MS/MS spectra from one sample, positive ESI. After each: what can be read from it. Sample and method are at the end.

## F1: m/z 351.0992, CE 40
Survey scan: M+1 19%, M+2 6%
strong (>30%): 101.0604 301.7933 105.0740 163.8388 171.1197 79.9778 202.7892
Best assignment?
The ion is C19H20KO4+. This ion alone may not settle the call. Some main peaks are unassigned, so the spectrum may be mixed. Eluted at 0.0 min.

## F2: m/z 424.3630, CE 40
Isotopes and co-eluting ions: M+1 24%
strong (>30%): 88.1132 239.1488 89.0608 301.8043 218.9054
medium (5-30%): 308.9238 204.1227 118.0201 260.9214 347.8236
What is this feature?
Ion formula probably C22H50NO6+. Eluted at 0.0 min.

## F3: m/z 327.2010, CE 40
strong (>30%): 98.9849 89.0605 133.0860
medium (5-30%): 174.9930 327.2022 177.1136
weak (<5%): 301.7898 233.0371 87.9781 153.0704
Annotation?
The ion is C14H31O8+. Some main peaks are unassigned, so the spectrum may be mixed. The spectrum may be mixed. Eluted at 0.4 min.

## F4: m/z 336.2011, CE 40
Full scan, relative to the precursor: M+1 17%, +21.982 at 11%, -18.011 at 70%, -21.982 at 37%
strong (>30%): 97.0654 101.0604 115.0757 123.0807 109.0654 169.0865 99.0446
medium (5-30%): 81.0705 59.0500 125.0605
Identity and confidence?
C15H30NO7+; most likely C15H26O7 as [M+NH4]+. No structure assigned. Confidence 0.86. Eluted at 0.5 min.
Peak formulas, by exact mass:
  59.0500 C3H7O+
  81.0705 C6H9+
  97.0654 C6H9O+
  99.0446 C5H7O2+
  101.0604 C5H9O2+
  109.0654 C7H9O+
  115.0757 C6H11O2+
  123.0807 C8H11O+
  125.0605 C7H9O2+
  169.0865 C9H13O3+ (C6H17NO4 lost)

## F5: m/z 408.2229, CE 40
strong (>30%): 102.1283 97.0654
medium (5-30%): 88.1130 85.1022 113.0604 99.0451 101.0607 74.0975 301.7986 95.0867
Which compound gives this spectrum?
Ion formula probably C18H34NO9+. Confidence 0.78. The spectrum may be mixed. Eluted at 0.5 min.
Peak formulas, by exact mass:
  85.1022 C6H13+
  95.0867 C7H11+
  97.0654 C6H9O+
  99.0451 C5H7O2+
  101.0607 C5H9O2+
  113.0604 C6H9O2+

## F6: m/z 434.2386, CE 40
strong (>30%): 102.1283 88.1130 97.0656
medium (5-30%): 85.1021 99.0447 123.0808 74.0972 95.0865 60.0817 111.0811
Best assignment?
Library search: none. No formula scored well. Fragments with one fitting formula: 123.0808 C8H11O+, 111.0811 C7H11O+, 102.1283 C6H16N+, 99.0447 C5H7O2+, 97.0656 C6H9O+, 95.0865 C7H11+, 88.1130 C5H14N+, 85.1021 C6H13+, 74.0972 C4H12N+, 60.0817 C3H10N+. The spectrum may be mixed. Eluted at 0.5 min.

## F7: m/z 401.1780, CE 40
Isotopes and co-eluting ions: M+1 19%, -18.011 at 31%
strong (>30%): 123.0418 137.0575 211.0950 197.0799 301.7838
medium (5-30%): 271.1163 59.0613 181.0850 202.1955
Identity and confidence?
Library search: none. Candidate ion formulas, none certain: C17H30NaO9+ 0.76. If right, neutral C17H30O9, [M+Na]+. Assuming C17H30NaO9+: assigned ions: 271.1163 C11H20NaO6+, 211.0950 C9H16NaO4+, 197.0799 C8H14NaO4+, 181.0850 C8H14NaO3+, 137.0575 C6H10NaO2+, 123.0418 C5H8NaO2+. Eluted at 0.5 min.

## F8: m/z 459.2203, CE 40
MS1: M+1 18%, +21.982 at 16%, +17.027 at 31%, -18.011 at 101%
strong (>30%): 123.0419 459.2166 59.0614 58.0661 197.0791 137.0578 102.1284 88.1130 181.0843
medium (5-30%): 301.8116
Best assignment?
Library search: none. No formula scored well. Fragments with one fitting formula: 102.1284 C6H16N+, 88.1130 C5H14N+, 58.0661 C3H8N+. Eluted at 0.5 min.

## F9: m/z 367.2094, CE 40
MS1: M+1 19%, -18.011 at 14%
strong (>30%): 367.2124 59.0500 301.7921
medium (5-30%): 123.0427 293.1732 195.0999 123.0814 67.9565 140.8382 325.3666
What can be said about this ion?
Ion formula probably C18H32NaO6+. Confidence 0.51. Eluted at 0.6 min.
Peak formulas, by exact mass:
  59.0500 C3H7O+
  123.0427 C5H8NaO2+
  123.0814 C8H11O+
  195.0999 C9H16NaO3+ (C9H16O3 lost)
  293.1732 C15H26NaO4+ (C3H6O2 lost)
  367.2124 C18H32NaO6+ (precursor)

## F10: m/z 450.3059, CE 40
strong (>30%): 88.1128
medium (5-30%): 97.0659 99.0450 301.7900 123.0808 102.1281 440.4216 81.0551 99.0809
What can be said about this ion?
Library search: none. Candidate ion formulas, none certain: C22H44NO8+ 0.88. Assuming C22H44NO8+: fragment formulas: 123.0808 C8H11O+, 99.0809 C6H11O+, 99.0450 C5H7O2+, 97.0659 C6H9O+. The spectrum may be mixed. Eluted at 0.6 min.

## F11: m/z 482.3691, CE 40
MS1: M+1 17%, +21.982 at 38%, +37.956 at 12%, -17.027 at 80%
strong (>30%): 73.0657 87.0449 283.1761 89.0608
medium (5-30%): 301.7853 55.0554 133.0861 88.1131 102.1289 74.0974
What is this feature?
C24H52NO8+; most likely C24H48O8 as [M+NH4]+. No structure assigned. Confidence 0.72. Eluted at 0.6 min.
Peak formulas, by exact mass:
  55.0554 C4H7+
  73.0657 C4H9O+
  87.0449 C4H7O2+
  89.0608 C4H9O2+
  133.0861 C6H13O3+
  283.1761 C12H27O7+ (C12H25NO lost)

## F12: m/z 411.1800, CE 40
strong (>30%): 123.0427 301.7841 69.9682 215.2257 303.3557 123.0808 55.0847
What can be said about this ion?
Ion formula probably C24H27O6+. This ion alone may not settle the call. Some main peaks are unassigned, so the spectrum may be mixed. The spectrum may be mixed. Eluted at 0.6 min.

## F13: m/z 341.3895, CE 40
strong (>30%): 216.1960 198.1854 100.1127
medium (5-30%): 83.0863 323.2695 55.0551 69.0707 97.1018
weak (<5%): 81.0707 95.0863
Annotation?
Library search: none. No formula scored well. Fragments with one fitting formula: 100.1127 C6H14N+, 97.1018 C7H13+, 83.0863 C6H11+, 69.0707 C5H9+, 55.0551 C4H7+. The spectrum may be mixed. Eluted at 0.8 min.

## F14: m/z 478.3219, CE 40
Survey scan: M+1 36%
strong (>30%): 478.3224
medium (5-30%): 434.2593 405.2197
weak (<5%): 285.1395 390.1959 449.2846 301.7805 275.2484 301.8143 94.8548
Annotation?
Ion formula probably C33H40N3+. A better scan would help confirm this. Eluted at 1.5 min.

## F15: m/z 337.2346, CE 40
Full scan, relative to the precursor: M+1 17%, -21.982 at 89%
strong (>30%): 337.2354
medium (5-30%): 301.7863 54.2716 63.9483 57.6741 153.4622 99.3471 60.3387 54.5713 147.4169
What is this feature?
The ion is C18H34NaO4+. This ion alone may not settle the call. Eluted at 1.5 min.

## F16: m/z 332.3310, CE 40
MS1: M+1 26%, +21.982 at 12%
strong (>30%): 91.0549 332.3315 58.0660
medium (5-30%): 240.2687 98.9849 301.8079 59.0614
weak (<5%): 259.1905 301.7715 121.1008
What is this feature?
The ion is C23H42N+. A better scan would help confirm this. Confidence 0.98. Eluted at 1.5 min.
Peak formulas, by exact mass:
  58.0660 C3H8N+
  91.0549 C7H7+
  332.3315 C23H42N+ (precursor)
Ranked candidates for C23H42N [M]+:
  benzyl-dimethyl-tetradecan-2-ylazanium, CCCCCCCCCCCCC(C)[N+](C)(C)Cc1ccccc1 (11%)
  Benzyl-dimethyl-tetradecylammonium, CCCCCCCCCCCCCC[N+](C)(C)Cc1ccccc1 (6%)
  not listed (83%)

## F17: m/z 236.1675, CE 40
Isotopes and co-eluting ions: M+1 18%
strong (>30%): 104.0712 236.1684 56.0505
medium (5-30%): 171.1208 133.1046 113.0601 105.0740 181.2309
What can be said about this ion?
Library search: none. No formula scored well. Fragments with one fitting formula: 104.0712 C4H10NO2+. Eluted at 1.6 min.

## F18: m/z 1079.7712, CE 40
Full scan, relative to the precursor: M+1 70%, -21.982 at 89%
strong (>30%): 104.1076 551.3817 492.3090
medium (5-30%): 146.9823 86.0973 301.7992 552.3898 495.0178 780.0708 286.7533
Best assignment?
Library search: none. No formula scored well. Fragments with one fitting formula: 104.1076 C5H14NO+, 86.0973 C5H12N+. Possible markers: 104.1076 (choline). Eluted at 1.6 min.

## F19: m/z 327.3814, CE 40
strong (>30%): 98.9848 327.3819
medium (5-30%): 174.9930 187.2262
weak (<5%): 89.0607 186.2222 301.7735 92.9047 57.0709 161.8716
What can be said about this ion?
Ion formula probably C22H48N+. The selected precursor is its M+1 isotope peak. The spectrum may be mixed. Eluted at 1.9 min.

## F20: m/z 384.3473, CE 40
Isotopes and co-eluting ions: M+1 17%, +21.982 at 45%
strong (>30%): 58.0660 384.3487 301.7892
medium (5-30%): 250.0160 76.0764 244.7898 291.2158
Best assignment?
Ion formula probably C23H46NO3+. Confidence 0.80. Eluted at 2.6 min.
Peak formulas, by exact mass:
  58.0660 C3H8N+
  76.0764 C3H10NO+
  384.3487 C23H46NO3+ (precursor)

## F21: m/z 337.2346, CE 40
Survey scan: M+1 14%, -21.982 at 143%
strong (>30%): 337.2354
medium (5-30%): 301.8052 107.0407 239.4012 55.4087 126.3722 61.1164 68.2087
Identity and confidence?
The ion is C18H34NaO4+. This ion alone may not settle the call. Eluted at 2.9 min.

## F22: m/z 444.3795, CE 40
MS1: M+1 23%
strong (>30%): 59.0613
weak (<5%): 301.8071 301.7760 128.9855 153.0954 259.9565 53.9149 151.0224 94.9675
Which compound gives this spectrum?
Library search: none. Candidate ion formulas, none certain: C24H50N3O4+ 0.43. Fragments with one fitting formula: 59.0613 C2H7N2+. Eluted at 2.9 min.

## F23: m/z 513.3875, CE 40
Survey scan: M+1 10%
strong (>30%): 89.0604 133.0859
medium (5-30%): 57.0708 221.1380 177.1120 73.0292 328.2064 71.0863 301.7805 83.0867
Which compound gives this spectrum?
Reads as multiply charged ion. This ion alone may not settle the call. Confidence 0.90. Eluted at 3.2 min.

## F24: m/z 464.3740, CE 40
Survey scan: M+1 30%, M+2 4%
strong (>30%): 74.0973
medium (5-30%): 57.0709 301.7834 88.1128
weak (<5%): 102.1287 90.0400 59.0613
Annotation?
Ion formula probably C28H50NO4+. Confidence 0.78. Eluted at 3.5 min.
Peak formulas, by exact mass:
  57.0709 C4H9+
  74.0973 C4H12N+
  88.1128 C5H14N+

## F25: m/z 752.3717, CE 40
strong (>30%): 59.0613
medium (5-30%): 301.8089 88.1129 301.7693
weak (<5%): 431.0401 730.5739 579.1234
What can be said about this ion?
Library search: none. No formula scored well. Fragments with one fitting formula: 88.1129 C5H14N+, 59.0613 C2H7N2+. Eluted at 4.1 min.

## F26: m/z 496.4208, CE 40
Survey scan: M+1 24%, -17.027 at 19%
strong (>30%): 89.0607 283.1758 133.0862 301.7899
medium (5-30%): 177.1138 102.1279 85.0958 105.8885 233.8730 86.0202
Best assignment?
Ion formula probably C26H58NO7+. Confidence 0.80. Eluted at 4.4 min.
Peak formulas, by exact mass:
  283.1758 C12H27O7+

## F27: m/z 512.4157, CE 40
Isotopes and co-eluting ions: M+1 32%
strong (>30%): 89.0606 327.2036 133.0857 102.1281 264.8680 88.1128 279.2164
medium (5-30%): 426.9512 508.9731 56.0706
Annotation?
Ion formula probably C26H58NO8+. Confidence 0.63. Eluted at 4.4 min.
Peak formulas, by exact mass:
  89.0606 C4H9O2+
  133.0857 C6H13O3+
  327.2036 C14H31O8+ (C12H27N lost)

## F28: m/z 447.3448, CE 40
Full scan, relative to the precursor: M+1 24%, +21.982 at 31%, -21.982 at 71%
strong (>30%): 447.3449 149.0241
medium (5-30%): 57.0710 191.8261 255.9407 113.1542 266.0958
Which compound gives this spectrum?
Ion formula probably C26H48NaO4+. Eluted at 4.4 min.

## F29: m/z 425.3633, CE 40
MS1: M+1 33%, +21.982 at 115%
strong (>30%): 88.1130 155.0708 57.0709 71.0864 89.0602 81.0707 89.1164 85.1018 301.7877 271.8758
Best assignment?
The ion is C26H49O4+. Confidence 0.96. Eluted at 4.5 min.
Peak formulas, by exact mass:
  57.0709 C4H9+
  71.0864 C5H11+
  81.0707 C6H9+
  85.1018 C6H13+
  155.0708 C8H11O3+

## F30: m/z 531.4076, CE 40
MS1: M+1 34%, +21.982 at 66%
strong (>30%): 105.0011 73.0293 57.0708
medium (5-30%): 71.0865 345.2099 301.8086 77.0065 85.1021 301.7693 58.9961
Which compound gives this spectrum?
[M+H]+ of C30H58O5S; probably CCCCCCCCCCCCOC(=O)CCSCCC(=O)OCCCCCCC(O)CCCCC or a near isomer. Confidence 0.86. Eluted at 4.6 min.
Peak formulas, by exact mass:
  57.0708 C4H9+
  58.9961 C2H3S+
  71.0865 C5H11+
  73.0293 C3H5O2+
  77.0065 C2H5OS+
  85.1021 C6H13+
  105.0011 C3H5O2S+
Ranked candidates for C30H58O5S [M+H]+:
  Didodecyl 3,3'-sulphinylbispropionate, CCCCCCCCCCCCOC(=O)CC[S+]([O-])CCC(=O)OCCCCCCCCCCCC (30%)
  CCCCCCCCCCCCOC(=O)CCSCCC(=O)OCCCCCCC(O)CCCCC (5%)
  CCCCCCCCCCCCOC(=O)CCSCC(O)C(=O)OCCCCCCCCCCCC (4%)
  CC(C)CCCCCCCCCOC(=O)CC[S+]([O-])CCC(=O)OCCCCCCCCCC(C)C (in silico) (3%)
  CCCCCCCCCCCCOC(=O)CCSCCC(=O)OCCCCCCCCCCCCO (in silico) (3%)
  not listed (55%)

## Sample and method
Instrument: Thermo Q Exactive HF hybrid Orbitrap
Run type: blank
Study: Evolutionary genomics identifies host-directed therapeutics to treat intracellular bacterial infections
